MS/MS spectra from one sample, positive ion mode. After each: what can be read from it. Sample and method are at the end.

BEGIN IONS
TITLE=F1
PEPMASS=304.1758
86.0956 5 C5H12N+
120.0792 5 C8H10N+
157.0802 3
172.1129 5 C12H14N+
185.1625 4
189.1230 3
200.1048 6
213.1600 7
217.1320 23 C13H17N2O+
245.1269 56 C14H17N2O2+
246.1299 11
287.1468 9 C15H19N4O2+
302.1943 6
304.1751 100 precursor
END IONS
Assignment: Likely N=C(N)NCCCC1NC(=O)C(Cc2ccccc2)NC1=O or a close isomer (C15H21N5O2, [M+H]+). Likely class: Carboxylic acids and derivatives. It comes off at 121 s.
Possible structures for C15H21N5O2 [M+H]+ (probability): N=C(N)NCCCC1NC(=O)C(Cc2ccccc2)NC1=O: 72%; something else: 28%

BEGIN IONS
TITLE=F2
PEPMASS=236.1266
86.0970 8 C5H12N+
118.0655 10 C8H8N+
119.0717 18
120.0779 16
129.1036 11
130.0855 12 C6H12NO2+
132.0879 8
150.0759 10
165.1821 8
166.0592 8
172.1084 12
179.1165 7
190.1219 100 C12H16NO+
236.1257 90 precursor
END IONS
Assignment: C13H18NO3+; most likely C13H17NO3 as [M+H]+. No structure assigned. It comes off at 124 s.

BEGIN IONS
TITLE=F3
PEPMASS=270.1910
84.0807 1
86.0968 2 C5H12N+
140.0703 6 C7H10NO2+
141.1033 2
166.1204 2
182.1627 2
183.1479 14 C10H19N2O+
184.1503 2
211.1430 39 C11H19N2O2+
212.1453 5
224.1257 5
228.1753 2
253.1638 5 C12H21N4O2+
270.1916 100 precursor
END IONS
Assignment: C12H24N5O2+; most likely C12H23N5O2 as [M+H]+. No structure assigned. It comes off at 121 s.
Possible structures for C12H23N5O2 [M+H]+ (probability): cyclo(L-Leu-Arg), CC(C)CC1NC(=O)C(CCCNC(=N)N)NC1=O: 40%; CCC(C)C1NC(=O)C(CCCNC(=N)N)NC1=O (in silico): 4%; something else: 56%

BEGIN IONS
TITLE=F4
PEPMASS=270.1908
98.0610 1
140.0699 1
141.1008 1 C7H13N2O+
156.0738 1
166.1199 1
183.1479 9 C10H19N2O+
184.1504 1
211.1423 29 C11H19N2O2+
212.1454 3
224.1282 1
253.1631 5 C12H21N4O2+
254.1670 1
270.1907 100 precursor
END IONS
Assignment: Tentatively cyclo(L-Leu-Arg), CC(C)CC1NC(=O)C(CCCNC(=N)N)NC1=O or a related isomer (C12H23N5O2, [M+H]+). Likely class: Carboxylic acids and derivatives. It comes off at 120 s.
Possible structures for C12H23N5O2 [M+H]+ (probability): cyclo(L-Leu-Arg), CC(C)CC1NC(=O)C(CCCNC(=N)N)NC1=O: 36%; CCC(C)C1NC(=O)C(CCCNC(=N)N)NC1=O (in silico): 8%; something else: 56%

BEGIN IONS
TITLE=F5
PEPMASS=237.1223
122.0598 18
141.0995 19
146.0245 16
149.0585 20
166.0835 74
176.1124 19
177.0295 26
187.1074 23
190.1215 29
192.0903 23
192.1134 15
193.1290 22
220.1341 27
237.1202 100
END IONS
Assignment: The ion is C12H17N2O3+. This scan alone may not settle the call. It comes off at 117 s.

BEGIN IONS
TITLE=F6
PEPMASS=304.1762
84.0816 8 C5H10N+
86.0975 20 C5H12N+
102.0533 8
110.0727 11
116.0720 9
159.1109 10
185.1623 10
200.1059 9 C13H14NO+
215.1344 7
217.1308 11
245.1266 61 C14H17N2O2+
246.1309 8
302.1842 9
304.1752 100 precursor
END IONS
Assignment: Tentatively N=C(N)NCCCC1NC(=O)C(Cc2ccccc2)NC1=O or a related isomer (C15H21N5O2, [M+H]+). Likely class: Carboxylic acids and derivatives. This scan alone may not settle the call. It comes off at 115 s.
Possible structures for C15H21N5O2 [M+H]+ (probability): N=C(N)NCCCC1NC(=O)C(Cc2ccccc2)NC1=O: 67%; something else: 33%

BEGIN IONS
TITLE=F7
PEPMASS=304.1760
86.0970 6 C5H12N+
116.0718 5
120.0807 8 C8H10N+
173.0923 5
185.1617 4
200.1061 8 C13H14NO+
213.1557 4
217.1335 14 C13H17N2O+
245.1270 53 C14H17N2O2+
246.1308 7
285.1769 4
287.1510 6 C15H19N4O2+
302.2000 6
304.1747 100 precursor
END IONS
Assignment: Likely N=C(N)NCCCC1NC(=O)C(Cc2ccccc2)NC1=O or a close isomer (C15H21N5O2, [M+H]+). Likely class: Carboxylic acids and derivatives. This scan alone may not settle the call. It comes off at 122 s.
Possible structures for C15H21N5O2 [M+H]+ (probability): N=C(N)NCCCC1NC(=O)C(Cc2ccccc2)NC1=O: 71%; something else: 29%

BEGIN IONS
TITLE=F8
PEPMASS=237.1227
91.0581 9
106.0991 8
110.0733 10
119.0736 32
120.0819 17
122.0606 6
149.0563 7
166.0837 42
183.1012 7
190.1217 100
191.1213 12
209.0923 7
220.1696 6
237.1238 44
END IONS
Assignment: C12H17N2O3+; most likely C12H16N2O3 as [M+H]+. No structure assigned. It comes off at 120 s.

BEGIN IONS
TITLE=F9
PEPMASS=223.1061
84.0819 11 C5H10N+
86.0967 23 C5H12N+
120.0815 93 C8H10N+
129.1055 10
143.1165 11
146.0592 13 C9H8NO+
160.1083 21
166.0838 78
167.0865 9
177.1014 46 C10H13N2O+
182.0827 22
205.0944 12
206.1256 10
223.1049 100 precursor
END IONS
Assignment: Likely Glycyl-phenylalanine, NCC(=O)NC(Cc1ccccc1)C(=O)O or a close isomer (C11H14N2O3, [M+H]+). Likely class: Carboxylic acids and derivatives. This scan alone may not settle the call. It comes off at 116 s.
Possible structures for C11H14N2O3 [M+H]+ (probability): Glycyl-phenylalanine, NCC(=O)NC(Cc1ccccc1)C(=O)O: 86%; something else: 14%

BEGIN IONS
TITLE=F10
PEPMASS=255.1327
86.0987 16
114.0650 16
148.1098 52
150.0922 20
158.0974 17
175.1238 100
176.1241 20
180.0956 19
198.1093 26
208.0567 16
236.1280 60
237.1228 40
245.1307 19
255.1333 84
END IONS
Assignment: Tentative composition C12H19N2O4+. Another ion of the same compound would help confirm this. It comes off at 116 s.

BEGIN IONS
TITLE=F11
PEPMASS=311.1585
84.0811 4 C5H10N+
86.0981 2
110.0711 2
116.0708 2 C5H10NO2+
125.0465 5
129.1008 2 C6H13N2O+
130.0835 5
140.0702 9 C7H10NO2+
267.1122 2
269.1529 2
294.1285 3
309.1411 2
309.1872 2
311.1592 100 precursor
END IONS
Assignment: Tentative composition C15H23N2O5+. This scan alone may not settle the call. It comes off at 124 s.

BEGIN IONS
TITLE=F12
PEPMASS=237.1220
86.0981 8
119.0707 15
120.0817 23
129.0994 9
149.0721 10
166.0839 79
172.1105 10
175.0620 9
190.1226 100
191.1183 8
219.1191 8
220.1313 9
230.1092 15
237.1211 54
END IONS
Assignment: Tentative composition C12H17N2O3+. It comes off at 119 s.

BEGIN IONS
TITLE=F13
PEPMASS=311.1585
84.0828 2
86.0965 4 C5H12N+
126.0899 3 C7H12NO+
129.1008 2 C6H13N2O+
130.0858 7 C6H12NO2+
140.0700 11 C7H10NO2+
166.0807 2
197.1281 2 C10H17N2O2+
266.1126 2
269.1480 5 C13H21N2O4+
294.1275 3
309.1412 3
309.1790 3
311.1586 100 precursor
END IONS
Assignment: Tentative composition C15H23N2O5+. This scan alone may not settle the call. It comes off at 123 s.

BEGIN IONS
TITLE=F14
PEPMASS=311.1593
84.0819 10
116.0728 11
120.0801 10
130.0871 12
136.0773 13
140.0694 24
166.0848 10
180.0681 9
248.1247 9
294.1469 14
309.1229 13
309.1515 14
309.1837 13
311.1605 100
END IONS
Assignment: Tentative composition C15H23N2O5+. This scan alone may not settle the call. It comes off at 119 s.

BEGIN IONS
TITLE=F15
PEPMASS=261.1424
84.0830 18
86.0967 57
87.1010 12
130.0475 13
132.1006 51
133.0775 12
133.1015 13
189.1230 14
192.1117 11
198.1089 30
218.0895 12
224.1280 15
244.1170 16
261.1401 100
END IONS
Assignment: Neutral losses: NH3 to 244.1170, C5H7NO3 to 132.1006. Fragments with one fitting formula: 86.0967 C5H12N+. It comes off at 119 s.

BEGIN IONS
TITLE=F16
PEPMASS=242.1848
84.0815 7 C5H10N+
86.0984 5
113.1075 7 C6H13N2+
129.1016 3 C6H13N2O+
133.0293 6 C8H5O2+
134.0694 3
141.1020 10 C7H13N2O+
147.1122 5 C6H15N2O2+
175.1197 4
195.0969 4
197.1596 5
224.0846 3
225.1582 40 C12H21N2O2+
242.1842 100 precursor
END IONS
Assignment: Tentative composition C12H24N3O2+. It comes off at 116 s.

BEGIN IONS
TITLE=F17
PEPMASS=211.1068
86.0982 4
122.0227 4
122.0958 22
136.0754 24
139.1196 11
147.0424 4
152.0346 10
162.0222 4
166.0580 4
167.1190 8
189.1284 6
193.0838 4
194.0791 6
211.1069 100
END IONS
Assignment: Tentative composition C10H15N2O3+. It comes off at 126 s.

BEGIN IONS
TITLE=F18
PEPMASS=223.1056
84.0802 10 C5H10N+
120.0802 100 C8H10N+
121.0857 11
129.1027 15
134.0559 19
143.1166 10
160.1162 12
166.0570 9
166.0851 73 C9H12NO2+
175.1214 19
177.0989 26
182.0826 13
204.0714 11
223.1069 50 precursor
END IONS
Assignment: Tentatively Glycyl-phenylalanine, NCC(=O)NC(Cc1ccccc1)C(=O)O or a related isomer (C11H14N2O3, [M+H]+). Likely class: Carboxylic acids and derivatives. It comes off at 117 s.
Possible structures for C11H14N2O3 [M+H]+ (probability): Glycyl-phenylalanine, NCC(=O)NC(Cc1ccccc1)C(=O)O: 57%; something else: 43%

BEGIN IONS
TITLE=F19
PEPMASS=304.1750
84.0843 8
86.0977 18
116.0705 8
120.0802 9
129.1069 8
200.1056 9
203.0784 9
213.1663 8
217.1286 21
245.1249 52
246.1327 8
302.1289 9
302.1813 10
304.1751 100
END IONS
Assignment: The ion is C15H22N5O2+. This scan alone may not settle the call. It comes off at 114 s.

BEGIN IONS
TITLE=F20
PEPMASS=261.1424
86.0973 55 C5H12N+
116.0705 13 C5H10NO2+
120.0861 8
123.0470 7
130.0516 17
130.0847 10 C6H12NO2+
132.0999 43
160.0758 9 C10H10NO+
175.1191 9
189.1245 8
198.1104 20 C10H16NO3+
245.0961 10
259.1716 9
261.1411 100 precursor
END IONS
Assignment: Tentative composition C11H21N2O5+. Likely class: Carboxylic acids and derivatives. It comes off at 121 s.
Possible structures for C11H20N2O5 [M+H]+ (probability): gamma-Glu-Ile, CCC(C)C(NC(=O)CCC(N)C(=O)O)C(=O)O: 19%; 2-[[(4S)-4-amino-4-carboxybutanoyl]amino]hexanoic acid, CCCCC(NC(=O)CCC(N)C(=O)O)C(=O)O: 9%; gamma-Glutamylleucine, CC(C)CC(NC(=O)CCC(N)C(=O)O)C(=O)O: 7%; something else: 65%

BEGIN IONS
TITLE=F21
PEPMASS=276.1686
84.0829 7
86.0970 11 C5H12N+
120.0827 15
136.0750 9 C8H10NO+
164.0672 4
175.0852 9 C10H11N2O+
176.0886 6
186.1236 4 C8H16N3O2+
231.1470 11 C14H19N2O+
232.1379 4
259.1419 46 C15H19N2O2+
260.1441 13
261.0816 4
276.1681 100 precursor
END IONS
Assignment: Tentative composition C15H22N3O2+. It comes off at 115 s.

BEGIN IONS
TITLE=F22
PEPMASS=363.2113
164.1050 26 C10H14NO+
182.1166 23 C10H16NO2+
186.1125 42 C9H16NO3+
200.1268 100 C10H18NO3+
201.1319 26
218.1389 31 C10H20NO4+
309.1790 79 C16H25N2O4+
310.1783 19
327.1893 57 C16H27N2O5+
328.1928 19
343.1834 17
345.2013 41 C16H29N2O6+
361.1964 34
363.2112 54 precursor
END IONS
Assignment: Tentative composition C16H31N2O7+. This scan alone may not settle the call. It comes off at 124 s.

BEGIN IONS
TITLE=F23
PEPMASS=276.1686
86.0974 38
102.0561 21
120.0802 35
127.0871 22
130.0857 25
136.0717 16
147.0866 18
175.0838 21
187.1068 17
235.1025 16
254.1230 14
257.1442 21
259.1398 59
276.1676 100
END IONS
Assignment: Tentative composition C15H22N3O2+. This scan alone may not settle the call. It comes off at 118 s.

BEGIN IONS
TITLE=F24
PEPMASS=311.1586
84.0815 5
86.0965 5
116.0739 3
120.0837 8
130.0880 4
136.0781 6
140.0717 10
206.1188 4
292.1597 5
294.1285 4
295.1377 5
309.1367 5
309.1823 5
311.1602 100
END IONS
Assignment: Tentative composition C15H23N2O5+. This scan alone may not settle the call. It comes off at 125 s.

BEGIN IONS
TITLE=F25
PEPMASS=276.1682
84.0828 5
116.0716 4 C5H10NO2+
120.0812 13 C8H10N+
121.0826 4
129.1037 4
130.0662 3
136.0762 7 C8H10NO+
175.0836 16
186.1272 8 C13H16N+
231.1477 13 C14H19N2O+
257.1423 4
259.1419 39 C15H19N2O2+
260.1416 10
276.1686 100 precursor
END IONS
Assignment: Tentative composition C15H22N3O2+. Likely class: Carboxylic acids and derivatives. This scan alone may not settle the call. It comes off at 115 s.
Possible structures for C15H21N3O2 [M+H]+ (probability): 3-(4-aminobutyl)-6-benzylpiperazine-2,5-dione, NCCCCC1NC(=O)C(Cc2ccccc2)NC1=O: 18%; CC(C)C1(C)N=C(C(N)Cc2ccc(O)cc2)NC1=O: 5%; something else: 77%

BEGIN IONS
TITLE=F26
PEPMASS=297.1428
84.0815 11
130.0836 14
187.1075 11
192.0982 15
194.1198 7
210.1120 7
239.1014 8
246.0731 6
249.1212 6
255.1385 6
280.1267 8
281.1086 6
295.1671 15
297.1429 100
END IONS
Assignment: Fragments with one fitting formula: 84.0815 C5H10N+. It comes off at 118 s.

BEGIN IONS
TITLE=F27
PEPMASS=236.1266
86.0979 10
116.0699 8 C5H10NO2+
119.0728 17
120.0780 10
147.0435 13 C9H7O2+
157.1330 11
157.8833 8
165.0769 9
169.1328 9
188.0672 8
190.1230 100 C12H16NO+
216.0815 8
217.0956 13
236.1254 72 precursor
END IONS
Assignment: C13H18NO3+; most likely C13H17NO3 as [M+H]+. No structure assigned. It comes off at 126 s.

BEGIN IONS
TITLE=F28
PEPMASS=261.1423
84.0466 11
86.0972 52 C5H12N+
120.0801 10 C8H10N+
129.1034 10
130.0495 9 C5H8NO3+
132.1012 67 C6H14NO2+
133.1080 8
188.0713 14
198.1077 28
215.0927 8
235.1251 8
243.1307 9
244.1158 20 C11H18NO5+
261.1413 100 precursor
END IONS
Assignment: Tentatively gamma-Glutamylleucine, CC(C)CC(NC(=O)CCC(N)C(=O)O)C(=O)O or a related isomer (C11H20N2O5, [M+H]+). Likely class: Carboxylic acids and derivatives. It comes off at 122 s.
Possible structures for C11H20N2O5 [M+H]+ (probability): gamma-Glutamylleucine, CC(C)CC(NC(=O)CCC(N)C(=O)O)C(=O)O: 41%; gamma-Glu-Ile, CCC(C)C(NC(=O)CCC(N)C(=O)O)C(=O)O: 22%; Glu-Leu, CC(C)CC(NC(=O)C(N)CCC(=O)O)C(=O)O: 5%; 2-[[(4S)-4-amino-4-carboxybutanoyl]amino]hexanoic acid, CCCCC(NC(=O)CCC(N)C(=O)O)C(=O)O: 4%; something else: 28%

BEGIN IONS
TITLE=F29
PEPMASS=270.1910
81.0331 3 C5H5O+
85.0669 4
116.0734 3
120.0820 5
140.0691 9 C7H10NO2+
147.1087 4
167.1286 3 C8H15N4+
182.1636 3 C10H20N3+
183.1486 12 C10H19N2O+
211.1420 44
212.1465 3
224.1240 6
253.1582 4
270.1903 100 precursor
END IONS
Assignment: Tentative composition C12H24N5O2+. This scan alone may not settle the call. It comes off at 122 s.
Possible structures for C12H23N5O2 [M+H]+ (probability): cyclo(L-Leu-Arg), CC(C)CC1NC(=O)C(CCCNC(=N)N)NC1=O: 25%; CCC(C)C1NC(=O)C(CCCNC(=N)N)NC1=O (in silico): 3%; something else: 72%

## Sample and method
Species: Mus musculus
MS platform: maXis
Extract: ethanol-water (9:1)
Antibiotics: none
Material: feces
Method: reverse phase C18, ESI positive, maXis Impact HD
Strain: C57Bl/6
Time: 2 months
Treatment: normal chow diet
Title: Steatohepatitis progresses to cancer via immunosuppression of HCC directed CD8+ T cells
